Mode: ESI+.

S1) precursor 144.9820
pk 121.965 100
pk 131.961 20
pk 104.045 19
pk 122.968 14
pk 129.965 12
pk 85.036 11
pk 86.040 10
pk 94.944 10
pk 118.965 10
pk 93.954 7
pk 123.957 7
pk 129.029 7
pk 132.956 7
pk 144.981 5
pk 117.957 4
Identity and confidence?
Likely inorganic or metal-containing ion. Estimated probability 0.80. RT 462 s.

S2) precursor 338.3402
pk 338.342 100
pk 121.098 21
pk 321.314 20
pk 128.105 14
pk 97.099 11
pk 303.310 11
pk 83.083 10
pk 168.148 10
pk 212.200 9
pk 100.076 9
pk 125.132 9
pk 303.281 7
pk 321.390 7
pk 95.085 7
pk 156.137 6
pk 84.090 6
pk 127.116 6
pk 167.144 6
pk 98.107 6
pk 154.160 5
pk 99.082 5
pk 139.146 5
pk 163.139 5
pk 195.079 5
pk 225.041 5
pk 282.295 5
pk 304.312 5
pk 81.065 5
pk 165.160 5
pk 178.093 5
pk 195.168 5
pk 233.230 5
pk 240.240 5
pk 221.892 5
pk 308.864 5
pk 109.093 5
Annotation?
Composition C22H44NO+; not identified further. This scan alone may not settle the call. RT 464 s.

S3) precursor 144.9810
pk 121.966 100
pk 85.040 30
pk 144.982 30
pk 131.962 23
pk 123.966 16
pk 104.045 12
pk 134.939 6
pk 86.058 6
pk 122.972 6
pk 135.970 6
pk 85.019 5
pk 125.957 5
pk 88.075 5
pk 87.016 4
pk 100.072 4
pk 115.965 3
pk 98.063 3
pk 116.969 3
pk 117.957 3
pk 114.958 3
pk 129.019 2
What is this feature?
Likely inorganic or metal-containing ion. Estimated probability 0.80. RT 491 s.

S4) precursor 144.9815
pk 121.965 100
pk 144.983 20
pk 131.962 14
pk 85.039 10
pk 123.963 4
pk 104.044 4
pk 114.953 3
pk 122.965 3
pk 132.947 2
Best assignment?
Likely inorganic or metal-containing ion. Estimated probability 0.80. RT 524 s.

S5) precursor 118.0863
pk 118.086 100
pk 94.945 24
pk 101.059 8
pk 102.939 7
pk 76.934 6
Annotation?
Composition C5H12NO2+; not identified further. RT 524 s.

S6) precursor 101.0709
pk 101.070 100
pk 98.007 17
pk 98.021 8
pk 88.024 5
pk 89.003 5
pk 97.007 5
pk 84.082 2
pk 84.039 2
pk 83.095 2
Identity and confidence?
Tentative composition C4H9N2O+. This scan alone may not settle the call. RT 529 s.

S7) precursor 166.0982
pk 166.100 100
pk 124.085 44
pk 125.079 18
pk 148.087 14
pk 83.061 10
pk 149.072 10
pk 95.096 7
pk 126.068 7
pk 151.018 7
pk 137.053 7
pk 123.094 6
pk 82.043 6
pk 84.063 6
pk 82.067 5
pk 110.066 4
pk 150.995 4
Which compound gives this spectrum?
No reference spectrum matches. No formula scored well. Losses from the precursor: NH3 to 149.072, H2O to 148.087. Small ions: 83.061 C4H7N2+. RT 553 s.

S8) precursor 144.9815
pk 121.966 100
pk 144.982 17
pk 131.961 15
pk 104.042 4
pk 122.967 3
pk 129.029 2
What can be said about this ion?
Likely inorganic or metal-containing ion. Estimated probability 0.80. RT 556 s.

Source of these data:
Acquired on: maXis
Run type: blank
Method: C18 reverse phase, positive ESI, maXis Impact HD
Dataset: HMP cultures full set
Accession: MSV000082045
